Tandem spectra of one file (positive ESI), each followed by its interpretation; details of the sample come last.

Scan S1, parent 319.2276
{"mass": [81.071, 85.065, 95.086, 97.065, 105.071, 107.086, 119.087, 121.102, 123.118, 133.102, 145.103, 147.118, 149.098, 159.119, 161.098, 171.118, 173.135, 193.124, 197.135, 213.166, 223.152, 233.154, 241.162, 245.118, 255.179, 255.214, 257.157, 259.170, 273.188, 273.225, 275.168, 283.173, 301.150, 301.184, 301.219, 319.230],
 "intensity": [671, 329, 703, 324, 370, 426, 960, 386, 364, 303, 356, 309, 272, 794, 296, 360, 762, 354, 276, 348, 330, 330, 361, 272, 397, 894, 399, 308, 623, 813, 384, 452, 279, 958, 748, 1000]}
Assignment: Ion formula C20H31O3+; adduct and structure open. RT = 3.6 min

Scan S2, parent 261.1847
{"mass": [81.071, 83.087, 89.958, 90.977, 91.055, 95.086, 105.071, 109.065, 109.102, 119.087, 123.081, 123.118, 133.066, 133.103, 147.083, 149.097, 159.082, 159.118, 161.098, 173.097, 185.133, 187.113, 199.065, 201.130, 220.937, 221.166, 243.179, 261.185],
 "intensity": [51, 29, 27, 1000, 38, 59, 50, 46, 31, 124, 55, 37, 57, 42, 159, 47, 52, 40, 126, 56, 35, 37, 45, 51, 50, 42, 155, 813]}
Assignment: Best ion formula, uncertain: C17H25O2+. RT = 4.0 min

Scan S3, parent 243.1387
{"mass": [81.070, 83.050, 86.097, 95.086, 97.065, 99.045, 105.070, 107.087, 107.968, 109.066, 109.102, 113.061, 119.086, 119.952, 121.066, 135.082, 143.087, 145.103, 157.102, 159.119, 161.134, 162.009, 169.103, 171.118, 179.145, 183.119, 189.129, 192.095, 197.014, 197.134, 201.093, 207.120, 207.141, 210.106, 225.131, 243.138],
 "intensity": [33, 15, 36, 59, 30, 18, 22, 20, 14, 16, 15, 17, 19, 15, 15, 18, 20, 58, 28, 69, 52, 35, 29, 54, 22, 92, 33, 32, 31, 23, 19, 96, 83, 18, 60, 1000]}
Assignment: Neutral losses: CH2O2 to 197.134. By mass alone: 171.118 C13H15+, 161.134 C12H17+, 157.102 C12H13+, 119.086 C9H11+, 109.102 C8H13+, 109.066 C7H9O+, 105.070 C8H9+, 99.045 C5H7O2+, 97.065 C6H9O+, 95.086 C7H11+, 86.097 C5H12N+, 83.050 C5H7O+, 81.070 C6H9+. Often a marker: 86.097 (leucine or isoleucine immonium); isomers are possible. No formula scored well. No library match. RT = 3.6 min

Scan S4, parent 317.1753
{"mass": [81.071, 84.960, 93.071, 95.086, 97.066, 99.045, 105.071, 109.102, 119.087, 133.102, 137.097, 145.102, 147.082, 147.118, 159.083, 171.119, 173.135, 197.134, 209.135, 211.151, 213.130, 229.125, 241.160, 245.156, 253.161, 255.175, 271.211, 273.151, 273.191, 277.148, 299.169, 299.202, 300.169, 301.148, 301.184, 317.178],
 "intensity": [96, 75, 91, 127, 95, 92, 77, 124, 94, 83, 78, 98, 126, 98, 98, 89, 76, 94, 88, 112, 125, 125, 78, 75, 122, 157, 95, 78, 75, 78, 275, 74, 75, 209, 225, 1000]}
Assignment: By mass alone: 147.118 C11H15+, 145.102 C11H13+, 137.097 C9H13O+, 133.102 C10H13+, 109.102 C8H13+, 105.071 C8H9+, 99.045 C5H7O2+, 97.066 C6H9O+, 95.086 C7H11+, 93.071 C7H9+, 81.071 C6H9+. No formula scored well. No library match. RT = 3.5 min

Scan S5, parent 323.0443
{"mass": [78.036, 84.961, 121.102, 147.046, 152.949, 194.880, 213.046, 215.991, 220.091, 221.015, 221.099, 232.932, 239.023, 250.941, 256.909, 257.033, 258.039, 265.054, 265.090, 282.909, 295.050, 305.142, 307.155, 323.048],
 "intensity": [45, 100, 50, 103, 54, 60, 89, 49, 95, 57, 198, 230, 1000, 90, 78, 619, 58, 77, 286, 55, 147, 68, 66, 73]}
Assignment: Neutral losses: CO to 295.050. By mass alone: 121.102 C9H13+. No formula scored well. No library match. RT = 2.3 min

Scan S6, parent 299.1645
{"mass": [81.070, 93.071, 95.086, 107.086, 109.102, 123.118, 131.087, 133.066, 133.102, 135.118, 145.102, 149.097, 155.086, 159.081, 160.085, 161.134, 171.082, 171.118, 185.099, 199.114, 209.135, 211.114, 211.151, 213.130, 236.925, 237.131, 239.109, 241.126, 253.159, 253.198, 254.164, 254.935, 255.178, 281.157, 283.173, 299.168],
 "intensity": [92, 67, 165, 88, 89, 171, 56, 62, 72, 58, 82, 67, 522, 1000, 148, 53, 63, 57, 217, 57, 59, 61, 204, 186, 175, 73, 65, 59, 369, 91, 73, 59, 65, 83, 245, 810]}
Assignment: Neutral losses: CH2O2 to 253.159. By mass alone: 171.118 C13H15+, 161.134 C12H17+, 155.086 C12H11+, 149.097 C10H13O+, 145.102 C11H13+, 135.118 C10H15+, 133.102 C10H13+, 131.087 C10H11+, 109.102 C8H13+, 107.086 C8H11+, 95.086 C7H11+, 93.071 C7H9+, 81.070 C6H9+. No formula scored well. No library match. RT = 4.0 min

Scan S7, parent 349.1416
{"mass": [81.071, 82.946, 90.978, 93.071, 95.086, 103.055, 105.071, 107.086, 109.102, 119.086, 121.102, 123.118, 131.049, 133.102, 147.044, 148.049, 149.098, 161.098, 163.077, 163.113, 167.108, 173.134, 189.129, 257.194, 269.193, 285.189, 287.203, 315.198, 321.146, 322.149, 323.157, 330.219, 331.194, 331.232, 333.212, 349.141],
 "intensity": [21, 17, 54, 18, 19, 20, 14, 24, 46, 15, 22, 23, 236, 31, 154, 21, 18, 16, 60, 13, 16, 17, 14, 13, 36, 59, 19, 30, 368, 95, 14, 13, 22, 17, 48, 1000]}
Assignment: Best ion formula, uncertain: C20H22NaO4+. RT = 4.7 min.
Peaks:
- 81.071: C6H9+
- 93.071: C7H9+
- 95.086: C7H11+
- 103.055: C8H7+
- 107.086: C8H11+
- 109.102: C8H13+
- 119.086: C9H11+
- 121.102: C9H13+
- 131.049: C9H7O+
- 133.102: C10H13+
- 147.044: C9H7O2+
- 167.108: C10H15O2+ loss of C10H7NaO2
- 321.146: C19H22NaO3+ loss of CO
- 349.141: C20H22NaO4+ precursor

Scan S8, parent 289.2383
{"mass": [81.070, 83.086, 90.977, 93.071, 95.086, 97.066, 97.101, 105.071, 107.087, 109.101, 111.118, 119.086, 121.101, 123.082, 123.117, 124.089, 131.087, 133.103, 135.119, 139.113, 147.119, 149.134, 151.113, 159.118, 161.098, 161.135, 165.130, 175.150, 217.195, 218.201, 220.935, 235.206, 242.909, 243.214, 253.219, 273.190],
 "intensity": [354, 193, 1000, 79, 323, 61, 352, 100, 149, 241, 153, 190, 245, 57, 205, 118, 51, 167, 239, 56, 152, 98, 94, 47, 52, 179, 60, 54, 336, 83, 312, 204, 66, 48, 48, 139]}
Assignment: Ion C16H33O4+, likely [M+H]+ of C16H32O4; structure open. RT = 3.9 min.
Peaks:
- 81.070: C6H9+
- 83.086: C6H11+
- 93.071: C7H9+ loss of C9H24O4
- 95.086: C7H11+ loss of C9H22O4
- 97.066: C6H9O+ loss of C10H24O3
- 97.101: C7H13+ loss of C9H20O4
- 105.071: C8H9+ loss of C8H24O4
- 107.087: C8H11+ loss of C8H22O4
- 109.101: C8H13+ loss of C8H20O4
- 111.118: C8H15+ loss of C8H18O4
- 119.086: C9H11+ loss of C7H22O4
- 121.101: C9H13+ loss of C7H20O4
- 123.082: C8H11O+ loss of C8H22O3
- 123.117: C9H15+ loss of C7H18O4
- 151.113: C10H15O+ loss of C6H18O3
- 217.195: C16H25+ loss of H8O4
- 235.206: C16H27O+ loss of 3 H2O

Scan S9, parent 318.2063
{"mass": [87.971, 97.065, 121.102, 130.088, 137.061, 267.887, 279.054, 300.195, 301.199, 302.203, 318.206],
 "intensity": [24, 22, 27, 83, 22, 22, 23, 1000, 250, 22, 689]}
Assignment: Best ion formula, uncertain: C19H28NO3+. RT = 2.7 min.
Peaks:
- 300.195: C19H26NO2+ loss of H2O
- 318.206: C19H28NO3+ precursor

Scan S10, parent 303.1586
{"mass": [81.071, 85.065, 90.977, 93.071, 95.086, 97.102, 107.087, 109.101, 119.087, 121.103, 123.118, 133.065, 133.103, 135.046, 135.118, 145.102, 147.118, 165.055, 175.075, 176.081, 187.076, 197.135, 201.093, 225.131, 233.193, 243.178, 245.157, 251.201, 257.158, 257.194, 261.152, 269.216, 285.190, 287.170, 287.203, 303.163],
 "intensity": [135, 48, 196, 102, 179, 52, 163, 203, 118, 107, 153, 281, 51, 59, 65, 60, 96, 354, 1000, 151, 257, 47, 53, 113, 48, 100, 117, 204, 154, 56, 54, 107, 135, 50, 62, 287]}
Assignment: Best ion formula, uncertain: C18H23O4+. RT = 4.0 min.
Peaks:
- 81.071: C6H9+
- 85.065: C5H9O+
- 93.071: C7H9+
- 95.086: C7H11+
- 97.102: C7H13+
- 107.087: C8H11+ loss of C10H12O4
- 109.101: C8H13+ loss of C10H10O4
- 119.087: C9H11+ loss of C9H12O4
- 133.065: C9H9O+ loss of C9H14O3
- 135.118: C10H15+ loss of C8H8O4
- 145.102: C11H13+ loss of C7H10O4
- 165.055: C9H9O3+ loss of C9H14O
- 175.075: C11H11O2+ loss of C7H12O2
- 187.076: C12H11O2+ loss of C6H12O2
- 303.163: C18H23O4+ precursor
Ranked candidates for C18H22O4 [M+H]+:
- 15% COC(=O)C1(C)CCCC2(C)c3ccc(O)cc3C(=O)CC12
- 85% other

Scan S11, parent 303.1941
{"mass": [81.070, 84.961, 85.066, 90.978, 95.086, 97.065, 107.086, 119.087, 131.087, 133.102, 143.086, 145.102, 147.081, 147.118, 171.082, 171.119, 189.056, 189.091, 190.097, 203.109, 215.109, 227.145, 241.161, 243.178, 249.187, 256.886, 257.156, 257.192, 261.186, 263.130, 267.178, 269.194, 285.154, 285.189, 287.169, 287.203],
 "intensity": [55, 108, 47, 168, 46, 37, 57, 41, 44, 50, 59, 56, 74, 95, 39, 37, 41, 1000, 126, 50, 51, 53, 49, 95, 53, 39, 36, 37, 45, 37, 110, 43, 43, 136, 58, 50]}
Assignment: By mass alone: 147.118 C11H15+, 143.086 C11H11+, 133.102 C10H13+, 107.086 C8H11+, 81.070 C6H9+. Candidate ion formulas, none certain: C19H27O3+ (48% of fragment height). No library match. RT = 3.8 min

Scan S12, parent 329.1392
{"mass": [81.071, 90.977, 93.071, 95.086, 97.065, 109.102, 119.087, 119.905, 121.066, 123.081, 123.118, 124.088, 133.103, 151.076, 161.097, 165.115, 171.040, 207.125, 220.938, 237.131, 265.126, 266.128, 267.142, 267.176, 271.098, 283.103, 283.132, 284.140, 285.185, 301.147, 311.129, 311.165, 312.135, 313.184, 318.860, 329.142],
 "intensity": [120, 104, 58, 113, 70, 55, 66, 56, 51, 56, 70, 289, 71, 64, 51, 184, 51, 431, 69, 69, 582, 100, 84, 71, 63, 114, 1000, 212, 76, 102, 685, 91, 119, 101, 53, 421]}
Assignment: Ion C19H21O5+, likely [M+H]+ of C19H20O5; structure open. RT = 3.6 min.
Peaks:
- 81.071: C6H9+
- 93.071: C7H9+
- 95.086: C7H11+
- 97.065: C6H9O+
- 109.102: C8H13+
- 121.066: C8H9O+
- 123.081: C8H11O+
- 123.118: C9H15+
- 151.076: C9H11O2+ loss of C10H10O3
- 161.097: C11H13O+ loss of C8H8O4
- 271.098: C16H15O4+ loss of C3H6O
- 283.132: C18H19O3+ loss of CH2O2
- 284.140: C18H20O3+•
- 311.129: C19H19O4+ loss of H2O
- 312.135: C19H20O4+•
- 329.142: C19H21O5+ precursor

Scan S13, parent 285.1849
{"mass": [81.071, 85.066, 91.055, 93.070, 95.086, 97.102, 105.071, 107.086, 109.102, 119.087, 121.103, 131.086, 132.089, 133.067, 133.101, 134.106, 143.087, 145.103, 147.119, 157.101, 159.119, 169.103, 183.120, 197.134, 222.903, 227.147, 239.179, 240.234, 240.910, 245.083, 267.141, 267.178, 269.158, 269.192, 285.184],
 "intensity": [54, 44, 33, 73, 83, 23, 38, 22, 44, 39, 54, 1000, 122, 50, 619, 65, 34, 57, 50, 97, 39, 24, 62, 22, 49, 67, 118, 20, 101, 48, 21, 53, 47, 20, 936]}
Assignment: Best ion formula, uncertain: C19H25O2+. May be an in-source fragment. RT = 4.4 min.
Peaks:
- 81.071: C6H9+
- 85.066: C5H9O+
- 93.070: C7H9+ loss of C12H16O2
- 95.086: C7H11+ loss of C12H14O2
- 109.102: C8H13+ loss of C11H12O2
- 131.086: C10H11+ loss of C9H14O2
- 133.101: C10H13+ loss of C9H12O2
- 157.101: C12H13+ loss of C7H12O2
- 239.179: C18H23+ loss of CH2O2
- 285.184: C19H25O2+ precursor

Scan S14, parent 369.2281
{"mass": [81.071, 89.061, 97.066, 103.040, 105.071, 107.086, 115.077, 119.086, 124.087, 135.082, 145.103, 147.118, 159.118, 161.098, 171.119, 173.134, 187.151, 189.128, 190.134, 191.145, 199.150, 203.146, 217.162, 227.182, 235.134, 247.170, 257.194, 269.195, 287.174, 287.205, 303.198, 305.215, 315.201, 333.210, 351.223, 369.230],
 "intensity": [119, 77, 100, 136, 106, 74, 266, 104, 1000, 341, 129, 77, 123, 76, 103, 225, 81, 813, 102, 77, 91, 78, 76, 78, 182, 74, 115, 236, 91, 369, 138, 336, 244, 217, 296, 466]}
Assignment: Ion C20H33O6+, likely [M+H]+ of C20H32O6; structure open. RT = 2.7 min.
Peaks:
- 81.071: C6H9+
- 89.061: C4H9O2+
- 97.066: C6H9O+
- 103.040: C4H7O3+
- 105.071: C8H9+
- 107.086: C8H11+
- 115.077: C6H11O2+
- 119.086: C9H11+
- 147.118: C11H15+
- 159.118: C12H15+
- 189.128: C13H17O+ loss of C7H16O5
- 235.134: C14H19O3+ loss of C6H14O3
- 247.170: C16H23O2+ loss of C4H10O4
- 303.198: C19H27O3+ loss of CH6O3
- 369.230: C20H33O6+ precursor

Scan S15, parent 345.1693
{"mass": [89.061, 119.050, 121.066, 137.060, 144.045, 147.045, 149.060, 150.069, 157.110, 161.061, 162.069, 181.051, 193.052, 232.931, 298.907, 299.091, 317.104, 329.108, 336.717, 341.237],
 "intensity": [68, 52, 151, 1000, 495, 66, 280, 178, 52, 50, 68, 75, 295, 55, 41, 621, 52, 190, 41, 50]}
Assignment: Best ion formula, uncertain: C16H21N6O3+. This scan alone may not settle the call. RT = 2.2 min.
Peaks:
- 119.050: C8H7O+
- 121.066: C8H9O+
- 137.060: C8H9O2+
- 144.045: C9H6NO+
- 147.045: C9H7O2+ loss of C7H14N6O
- 149.060: C9H9O2+ loss of C7H12N6O
- 161.061: C10H9O2+ loss of C6H12N6O
- 193.052: C13H7NO+•
Ranked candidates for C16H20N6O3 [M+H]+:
- 7% N=C(NO)C(=N)NCCCCNC(=O)C(=O)c1c[nH]c2ccccc12 (in silico)
- 3% N=C(N)NCCCCNC(=O)C(=NO)C(=O)c1c[nH]c2ccccc12 (in silico)
- 90% other

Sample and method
Sample origin: Zea mays
Acquired on: Q-Exactive
Preparation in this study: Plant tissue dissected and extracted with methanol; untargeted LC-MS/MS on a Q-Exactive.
Extract: methanol
Treatment: untreated control
Material: corn plant tissue
Project: Corn-Bacillus Interaction V
